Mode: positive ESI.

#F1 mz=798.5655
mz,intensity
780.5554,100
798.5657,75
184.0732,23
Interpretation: C44H81NO9P+; most likely C44H80NO9P as [M+H]+. No structure assigned. Elutes at 4.7 min.
Annotated peaks: 184.0732 C5H15NO4P+; 780.5554 C44H79NO8P+ (loss of H2O); 798.5657 precursor

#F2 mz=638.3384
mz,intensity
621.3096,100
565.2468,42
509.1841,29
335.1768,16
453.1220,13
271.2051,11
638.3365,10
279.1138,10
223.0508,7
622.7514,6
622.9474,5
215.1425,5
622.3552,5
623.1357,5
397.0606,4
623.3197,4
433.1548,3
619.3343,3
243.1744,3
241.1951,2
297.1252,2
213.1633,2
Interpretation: Best ion formula, uncertain: C33H54NO7P2+. Elutes at 4.7 min.
Candidates for C33H50O7P2 [M+NH4]+, with the chance of each: CC(C)(C)c1ccc(OP2OCC3(CO2)COP(=O)(Oc2ccc(C(C)(C)C)cc2C(C)(C)C)OC3)c(C(C)(C)C)c1 39%; none of these 61%
Annotated peaks: 215.1425 C15H19O+; 271.2051 C19H27O+; 397.0606 C17H19O7P2+; 453.1220 C21H27O7P2+ (loss of C12H27N); 509.1841 C25H35O7P2+ (loss of C8H19N); 565.2468 C29H43O7P2+ (loss of C4H11N); 621.3096 C33H51O7P2+ (loss of NH3); 638.3365 precursor

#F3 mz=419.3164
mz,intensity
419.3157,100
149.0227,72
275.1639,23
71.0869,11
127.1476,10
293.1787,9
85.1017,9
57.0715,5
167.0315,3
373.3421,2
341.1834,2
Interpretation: [M+H]+ of C26H42O4; probably Diisononyl phthalate, CC(C)CCCCCCOC(=O)c1ccccc1C(=O)OCCCCCCC(C)C or a near isomer. Likely class: Benzene and substituted derivatives. Elutes at 4.9 min.
Candidates for C26H42O4 [M+H]+, with the chance of each: Diisononyl phthalate, CC(C)CCCCCCOC(=O)c1ccccc1C(=O)OCCCCCCC(C)C 76%; Bis(3,5,5-trimethylhexyl) phthalate, CC(CCOC(=O)c1ccccc1C(=O)OCCC(C)CC(C)(C)C)CC(C)(C)C 8%; none of these 16%
Annotated peaks: 85.1017 C6H13+; 127.1476 C9H19+; 149.0227 C8H5O3+; 275.1639 C17H23O3+ (loss of C9H20O); 419.3157 precursor

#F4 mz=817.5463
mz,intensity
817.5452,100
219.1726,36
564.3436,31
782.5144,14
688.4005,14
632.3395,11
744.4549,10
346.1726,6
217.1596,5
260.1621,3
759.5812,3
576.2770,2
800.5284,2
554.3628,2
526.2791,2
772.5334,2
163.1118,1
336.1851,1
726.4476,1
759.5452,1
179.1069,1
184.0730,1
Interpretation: C48H73N4O7+; most likely C48H69N3O7 as [M+NH4]+. No structure assigned. Likely class: Benzene and substituted derivatives. Elutes at 5.3 min.
Candidates for C48H69N3O7 [M+NH4]+, with the chance of each: CC(C)(C)c1cc(Cn2c(=O)n(Cc3cc(C(C)(C)C)c(O)c(C(C)(C)C)c3)c(=O)n(C(O)c3cc(C(C)(C)C)c(O)c(C(C)(C)C)c3)c2=O)cc(C(C)(C)C)c1O (in silico) 12%; CC(C)(C)c1cc(Cn2c(=O)n(Cc3cc(C(C)(C)C)c(O)c(C(C)(C)C)c3)c(=O)n(Cc3cc(C(C)(C)C)c(O)c(C(C)(C)CO)c3)c2=O)cc(C(C)(C)C)c1O (in silico) 4%; none of these 84%
Annotated peaks: 217.1596 C15H21O+; 526.2791 C30H40NO7+; 554.3628 C37H48NO3+; 564.3436 C33H46N3O5+; 744.4549 C44H62N3O7+ (loss of C4H11N); 782.5144 C48H68N3O6+ (loss of H2O + NH3); 817.5452 precursor

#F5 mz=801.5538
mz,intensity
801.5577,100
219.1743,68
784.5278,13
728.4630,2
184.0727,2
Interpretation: [M+NH4]+ of C48H69N3O6; best candidate, uncertain: Irganox 3114, CC(C)(C)c1cc(Cn2c(=O)n(Cc3cc(C(C)(C)C)c(O)c(C(C)(C)C)c3)c(=O)n(Cc3cc(C(C)(C)C)c(O)c(C(C)(C)C)c3)c2=O)cc(C(C)(C)C)c1O. Likely class: Benzene and substituted derivatives. Elutes at 5.7 min.
Candidates for C48H69N3O6 [M+NH4]+, with the chance of each: Irganox 3114, CC(C)(C)c1cc(Cn2c(=O)n(Cc3cc(C(C)(C)C)c(O)c(C(C)(C)C)c3)c(=O)n(Cc3cc(C(C)(C)C)c(O)c(C(C)(C)C)c3)c2=O)cc(C(C)(C)C)c1O 65%; none of these 35%
Annotated peaks: 219.1743 C15H23O+; 784.5278 C48H70N3O6+ (loss of NH3); 801.5577 precursor

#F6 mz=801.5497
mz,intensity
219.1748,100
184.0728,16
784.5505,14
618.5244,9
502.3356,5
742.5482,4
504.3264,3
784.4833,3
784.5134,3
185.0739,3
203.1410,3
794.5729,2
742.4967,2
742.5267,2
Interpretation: Best ion formula, uncertain: C48H73N4O6+. Elutes at 6.0 min.
Candidates for C48H69N3O6 [M+NH4]+, with the chance of each: Irganox 3114, CC(C)(C)c1cc(Cn2c(=O)n(Cc3cc(C(C)(C)C)c(O)c(C(C)(C)C)c3)c(=O)n(Cc3cc(C(C)(C)C)c(O)c(C(C)(C)C)c3)c2=O)cc(C(C)(C)C)c1O 30%; none of these 70%
Annotated peaks: 219.1748 C15H23O+; 742.5482 C47H72N3O4+ (loss of CHNO2); 784.5505 C48H72N4O5+•

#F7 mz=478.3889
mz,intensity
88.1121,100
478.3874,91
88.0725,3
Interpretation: Best ion formula, uncertain: C29H52NO4+. Elutes at 7.6 min.
Annotated peaks: 88.1121 C5H14N+; 478.3874 precursor

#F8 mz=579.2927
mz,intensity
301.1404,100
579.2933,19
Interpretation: Best ion formula, uncertain: C32H44NaO8+. This scan alone may not settle the call. Elutes at 7.9 min.
Annotated peaks: 301.1404 C16H22NaO4+; 579.2933 precursor

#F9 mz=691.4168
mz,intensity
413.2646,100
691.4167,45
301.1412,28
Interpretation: Best ion formula, uncertain: C40H60NaO8+. This scan alone may not settle the call. Elutes at 8.1 min.
Annotated peaks: 413.2646 C24H38NaO4+; 691.4167 precursor

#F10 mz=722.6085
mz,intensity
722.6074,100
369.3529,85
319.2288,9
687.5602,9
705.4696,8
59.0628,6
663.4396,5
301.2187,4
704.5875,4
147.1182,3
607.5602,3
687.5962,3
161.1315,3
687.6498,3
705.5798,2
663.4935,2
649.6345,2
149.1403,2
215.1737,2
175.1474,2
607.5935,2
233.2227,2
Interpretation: Best ion formula, uncertain: C47H80NO4+. Likely class: Steroids and steroid derivatives. Elutes at 8.5 min.
Annotated peaks: 369.3529 C27H45+; 722.6074 precursor

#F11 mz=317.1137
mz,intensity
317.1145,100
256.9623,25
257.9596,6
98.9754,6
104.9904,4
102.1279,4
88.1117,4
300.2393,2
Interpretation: Low-mass fragments fit 102.1279 C6H16N+, 88.1117 C5H14N+. Formula: undetermined. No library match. Elutes at 11.2 min.

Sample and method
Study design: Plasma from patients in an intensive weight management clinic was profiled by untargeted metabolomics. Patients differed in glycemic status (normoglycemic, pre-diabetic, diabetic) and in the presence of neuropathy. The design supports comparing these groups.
This injection: run type: pooled QC; method: reversed-phase LC-MS QTOF positive mode
Project: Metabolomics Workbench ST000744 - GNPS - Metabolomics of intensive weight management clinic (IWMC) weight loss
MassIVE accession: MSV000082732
